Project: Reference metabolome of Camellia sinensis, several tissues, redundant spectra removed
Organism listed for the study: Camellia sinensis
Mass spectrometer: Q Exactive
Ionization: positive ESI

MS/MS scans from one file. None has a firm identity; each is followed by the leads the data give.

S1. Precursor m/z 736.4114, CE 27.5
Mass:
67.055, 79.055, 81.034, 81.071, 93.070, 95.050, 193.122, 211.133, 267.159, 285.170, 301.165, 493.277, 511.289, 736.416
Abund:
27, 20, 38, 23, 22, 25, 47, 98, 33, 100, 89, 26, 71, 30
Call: Formula candidates: C35H62NO15+ (score 0.56, explains 83%). Assuming C35H62NO15+: fragments: 511.289 C27H43O9+, 301.165 C15H25O6+, 285.170 C15H25O5+, 267.159 C15H23O4+, 211.133 C12H19O3+, 193.122 C12H17O2+, 95.050 C6H7O+, 93.070 C7H9+, 81.071 C6H9+, 81.034 C5H5O+, 79.055 C6H7+, 67.055 C5H7+.

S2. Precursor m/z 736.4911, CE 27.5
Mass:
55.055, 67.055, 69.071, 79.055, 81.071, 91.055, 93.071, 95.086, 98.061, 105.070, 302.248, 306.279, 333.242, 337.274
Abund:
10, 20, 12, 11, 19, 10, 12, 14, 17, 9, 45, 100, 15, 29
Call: Likely formula C41H70NO8P ([M+H]+, ion C41H71NO8P+). Likely class: Glycerophospholipids.
Peaks:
55.055: C4H7+
67.055: C5H7+
69.071: C5H9+
79.055: C6H7+
81.071: C6H9+
91.055: C7H7+
93.071: C7H9+
95.086: C7H11+
98.061: C5H8NO+
105.070: C8H9+
302.248: C20H32NO+
306.279: C20H36NO+
333.242: C21H33O3+
337.274: C21H37O3+

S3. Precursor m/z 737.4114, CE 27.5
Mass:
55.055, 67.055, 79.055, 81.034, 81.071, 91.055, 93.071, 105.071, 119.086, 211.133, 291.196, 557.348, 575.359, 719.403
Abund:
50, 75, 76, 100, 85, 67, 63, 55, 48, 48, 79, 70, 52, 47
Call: Ion formula probably C39H61O13+.
Peaks:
55.055: C4H7+
67.055: C5H7+
79.055: C6H7+
81.034: C5H5O+
81.071: C6H9+
91.055: C7H7+
93.071: C7H9+
105.071: C8H9+
119.086: C9H11+
211.133: C12H19O3+
291.196: C18H27O3+
557.348: C33H49O7+
575.359: C33H51O8+
719.403: C39H59O12+ (loss of H2O)
